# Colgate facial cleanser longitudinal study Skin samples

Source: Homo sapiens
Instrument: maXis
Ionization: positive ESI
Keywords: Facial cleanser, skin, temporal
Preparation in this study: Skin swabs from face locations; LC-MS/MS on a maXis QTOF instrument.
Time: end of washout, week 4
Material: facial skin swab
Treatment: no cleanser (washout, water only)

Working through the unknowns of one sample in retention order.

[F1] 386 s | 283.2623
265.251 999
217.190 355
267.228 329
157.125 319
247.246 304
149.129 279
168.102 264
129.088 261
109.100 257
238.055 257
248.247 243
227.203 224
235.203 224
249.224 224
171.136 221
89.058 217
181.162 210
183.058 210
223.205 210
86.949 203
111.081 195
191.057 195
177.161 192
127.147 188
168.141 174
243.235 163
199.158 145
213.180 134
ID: Composition C18H35O2+; not identified further. May be an in-source fragment. Much of the strong signal is not assigned to this ion.

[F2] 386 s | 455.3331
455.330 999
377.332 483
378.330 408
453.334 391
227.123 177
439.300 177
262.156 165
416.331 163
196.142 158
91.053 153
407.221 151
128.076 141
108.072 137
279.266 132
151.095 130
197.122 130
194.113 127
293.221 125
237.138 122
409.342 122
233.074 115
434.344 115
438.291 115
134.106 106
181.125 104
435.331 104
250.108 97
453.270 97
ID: Ion formula probably C24H48NaO6+. Another ion of the same compound would help confirm this.

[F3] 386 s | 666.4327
184.073 999 C5H15NO4P+
666.436 464 C33H65NO10P+ precursor
185.076 37
353.178 28
104.107 22
ID: Likely the lipid PC 25:1;O2 (C33H64NO10P, [M+H]+). Estimated probability 0.80.

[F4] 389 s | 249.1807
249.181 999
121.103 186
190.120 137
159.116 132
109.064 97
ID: Composition C14H26NaO2+; not identified further. Another ion of the same compound would help confirm this.

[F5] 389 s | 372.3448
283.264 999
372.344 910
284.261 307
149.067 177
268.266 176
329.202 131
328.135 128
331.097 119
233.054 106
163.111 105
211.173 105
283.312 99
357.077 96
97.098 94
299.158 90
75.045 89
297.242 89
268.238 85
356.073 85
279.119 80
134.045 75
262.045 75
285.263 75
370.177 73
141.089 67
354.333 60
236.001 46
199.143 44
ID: Ion formula probably C22H46NO3+. A better scan would help confirm this.

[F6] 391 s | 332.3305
332.330 999 C23H42N+ precursor
240.267 174 C16H34N+ loss of C7H8
91.052 80
241.271 25
149.063 14
123.113 10
307.209 9
169.130 8
92.054 8
316.284 8
151.094 7
297.174 7
179.049 7
330.243 7
303.264 6
182.101 6
218.864 6
240.086 6
ID: Benzyl-dimethyl-tetradecylammonium, CCCCCCCCCCCCCC[N+](C)(C)Cc1ccccc1 or a close isomer (C23H42N, [M]+). Class: Benzene and substituted derivatives. A better scan would help confirm this. Estimated probability 0.93.
Ranked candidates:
39% Benzyl-dimethyl-tetradecylammonium, CCCCCCCCCCCCCC[N+](C)(C)Cc1ccccc1 as [M]+
4% N-benzylhexadecan-1-amine, CCCCCCCCCCCCCCCCNCc1ccccc1 as [M+H]+
3% N-benzyl-14-methylpentadecan-1-amine, CC(C)CCCCCCCCCCCCCNCc1ccccc1 as [M+H]+
54% other

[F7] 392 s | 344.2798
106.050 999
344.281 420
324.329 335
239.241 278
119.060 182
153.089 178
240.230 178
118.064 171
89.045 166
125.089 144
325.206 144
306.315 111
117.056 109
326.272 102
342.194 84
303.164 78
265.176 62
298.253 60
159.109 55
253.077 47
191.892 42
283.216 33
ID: Ion formula probably C19H38NO4+.

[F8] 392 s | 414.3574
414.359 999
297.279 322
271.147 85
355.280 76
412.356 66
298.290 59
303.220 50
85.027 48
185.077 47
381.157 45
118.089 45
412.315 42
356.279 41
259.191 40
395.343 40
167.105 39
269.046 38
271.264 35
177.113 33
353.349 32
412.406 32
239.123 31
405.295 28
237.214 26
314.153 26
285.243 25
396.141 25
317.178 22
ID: Ion formula probably C24H48NO4+.

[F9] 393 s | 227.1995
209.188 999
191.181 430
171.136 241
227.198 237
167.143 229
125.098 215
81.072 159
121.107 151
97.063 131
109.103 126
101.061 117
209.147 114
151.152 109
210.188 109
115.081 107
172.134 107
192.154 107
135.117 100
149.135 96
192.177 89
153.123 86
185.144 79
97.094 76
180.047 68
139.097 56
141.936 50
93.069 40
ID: Likely formula C14H26O2 ([M+H]+, ion C14H27O2+).

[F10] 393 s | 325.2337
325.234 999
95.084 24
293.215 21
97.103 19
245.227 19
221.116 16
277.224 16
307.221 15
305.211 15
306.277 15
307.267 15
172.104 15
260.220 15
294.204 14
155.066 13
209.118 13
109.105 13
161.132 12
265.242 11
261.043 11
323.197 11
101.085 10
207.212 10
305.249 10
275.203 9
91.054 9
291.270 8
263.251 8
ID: Composition C19H33O4+; not identified further. A better scan would help confirm this.

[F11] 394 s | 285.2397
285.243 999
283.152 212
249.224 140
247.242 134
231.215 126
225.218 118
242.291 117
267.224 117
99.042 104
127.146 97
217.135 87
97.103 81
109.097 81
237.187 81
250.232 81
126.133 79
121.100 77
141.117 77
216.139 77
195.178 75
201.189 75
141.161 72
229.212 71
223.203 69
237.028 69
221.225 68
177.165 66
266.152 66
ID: Ion formula probably C17H33O3+. A better scan would help confirm this.

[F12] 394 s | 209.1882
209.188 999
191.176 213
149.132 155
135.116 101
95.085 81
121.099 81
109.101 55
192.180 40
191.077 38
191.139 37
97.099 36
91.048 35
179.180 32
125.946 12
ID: Composition C14H25O+; not identified further. A better scan would help confirm this.

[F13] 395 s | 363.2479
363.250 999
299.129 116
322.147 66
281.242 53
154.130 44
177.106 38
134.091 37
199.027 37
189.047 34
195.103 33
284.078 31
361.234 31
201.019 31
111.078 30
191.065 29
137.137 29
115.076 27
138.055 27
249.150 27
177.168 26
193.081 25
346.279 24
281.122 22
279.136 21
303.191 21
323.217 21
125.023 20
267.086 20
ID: Ion formula probably C20H36NaO4+. A better scan would help confirm this.

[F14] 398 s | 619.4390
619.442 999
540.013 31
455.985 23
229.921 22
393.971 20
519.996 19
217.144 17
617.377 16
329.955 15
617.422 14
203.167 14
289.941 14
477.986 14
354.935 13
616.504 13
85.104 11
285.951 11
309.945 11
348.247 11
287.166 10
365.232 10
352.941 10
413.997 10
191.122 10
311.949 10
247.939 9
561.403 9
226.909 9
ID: Ion formula probably C31H64NaO10+. Another ion of the same compound would help confirm this.

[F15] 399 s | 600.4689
600.465 999 C30H66NO10+ precursor
583.440 364 C30H63O10+ loss of NH3
177.113 138 C8H17O4+
584.442 115
133.084 62
301.272 56 C18H37O3+
597.431 44
585.451 41
221.136 34
265.165 32 C12H25O6+
415.251 29 C18H39O10+
539.414 28 C28H59O9+ loss of C2H7NO
177.168 25
598.415 25
179.116 24
257.245 24 C16H33O2+
221.115 23 C13H17O3+
117.090 19 C6H13O2+
353.210 19
191.119 18
405.231 18
98.975 18
127.116 17
131.075 16
451.213 16
456.141 16
97.099 16
113.133 16 C8H17+
ID: Tentatively Polidocanol, CCCCCCCCCCCCOCCOCCOCCOCCOCCOCCOCCOCCOCCO or a related isomer (C30H62O10, [M+NH4]+). Estimated probability 0.53.
Ranked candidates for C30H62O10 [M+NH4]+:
53% Polidocanol, CCCCCCCCCCCCOCCOCCOCCOCCOCCOCCOCCOCCOCCO
47% other

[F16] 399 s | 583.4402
583.444 999 C30H63O10+ precursor
177.113 353 C8H17O4+
133.085 334 C6H13O3+
89.059 264 C4H9O2+
257.246 247 C16H33O2+
221.138 169 C10H21O5+
415.255 164 C18H39O10+
301.272 161 C18H37O3+
213.219 112
371.232 98
178.119 92
265.166 89
283.173 88 C12H27O7+
134.095 83
309.192 78 C14H29O7+
176.102 75
353.217 71 C16H33O8+
85.100 71 C6H13+
539.414 68 C28H59O9+ loss of C2H4O
117.088 61
135.105 61
416.259 58
327.198 57 C14H31O8+
407.328 57
239.146 46
363.325 46
345.302 45 C20H41O4+
503.325 44
ID: Tentatively Polidocanol, CCCCCCCCCCCCOCCOCCOCCOCCOCCOCCOCCOCCOCCO or a related isomer (C30H62O10, [M+H]+). Class: Organooxygen compounds. Estimated probability 0.55.
Ranked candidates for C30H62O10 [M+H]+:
55% Polidocanol, CCCCCCCCCCCCOCCOCCOCCOCCOCCOCCOCCOCCOCCO
45% other

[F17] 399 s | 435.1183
435.118 999 C18H20ClN6O5+ precursor
191.117 525 C11H15N2O+
206.141 401
393.108 179 C16H18ClN6O4+ loss of C2H2O
177.102 170 C10H13N2O+
162.101 86
375.218 70
192.121 65
395.104 62
163.086 55 C9H11N2O+
207.143 54
177.126 49 C12H17O+
365.078 48 C14H14ClN6O4+ loss of C4H6O
408.087 30
319.075 27 C12H11N6O5+
394.092 26 C16H17ClN5O5+ loss of C2H3N
229.167 25
421.358 25
205.105 23
376.113 21
291.066 21
147.109 19
265.260 19
371.250 19
112.979 18
178.113 18
193.122 18
204.125 18
ID: [M+H]+ of C18H19ClN6O5, probably CCN(CC)c1ccc(N=Nc2c(Cl)cc([N+](=O)[O-])cc2[N+](=O)[O-])c(NC(C)=O)c1. Class: Benzene and substituted derivatives. Estimated probability 0.73.
Ranked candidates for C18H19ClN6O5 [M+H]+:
73% CCN(CC)c1ccc(N=Nc2c(Cl)cc([N+](=O)[O-])cc2[N+](=O)[O-])c(NC(C)=O)c1
27% other

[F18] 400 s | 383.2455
107.069 999 C4H11O3+
187.026 238 C4H11O6S+
303.287 132 C18H39O3+ loss of SO3
89.059 61 C4H9O2+
108.075 60
304.291 53
127.146 27
383.247 27 C18H39O6S+ precursor
ID: Likely 2-(2-tetradecoxyethoxy)ethyl hydrogen sulfate, CCCCCCCCCCCCCCOCCOCCOS(=O)(=O)O or a close isomer (C18H38O6S, [M+H]+). Class: Organic sulfuric acids and derivatives. Estimated probability 0.75.
Ranked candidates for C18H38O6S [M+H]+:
75% 2-(2-tetradecoxyethoxy)ethyl hydrogen sulfate, CCCCCCCCCCCCCCOCCOCCOS(=O)(=O)O
25% other

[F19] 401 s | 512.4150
512.417 999 C26H58NO8+ precursor
495.391 728 C26H55O8+ loss of NH3
496.392 244
133.086 230 C6H13O3+
327.202 149 C14H31O8+
89.060 141 C4H9O2+
257.249 102
177.109 87
497.391 79
451.359 42 C24H51O7+ loss of C2H7NO
221.140 31
309.193 28
301.276 24
117.090 24
309.239 23
282.992 23
283.178 22
127.152 22
452.363 21
239.145 20
169.193 20
421.308 20
265.165 19
328.204 18
455.309 18
202.169 17
156.082 16
97.102 15
ID: Tentatively Dodecylheptaglycol, CCCCCCCCCCCCOCCOCCOCCOCCOCCOCCOCCO or a related isomer (C26H54O8, [M+NH4]+). Class: Organooxygen compounds. Estimated probability 0.57.
Ranked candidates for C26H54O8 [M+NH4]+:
57% Dodecylheptaglycol, CCCCCCCCCCCCOCCOCCOCCOCCOCCOCCOCCO
43% other
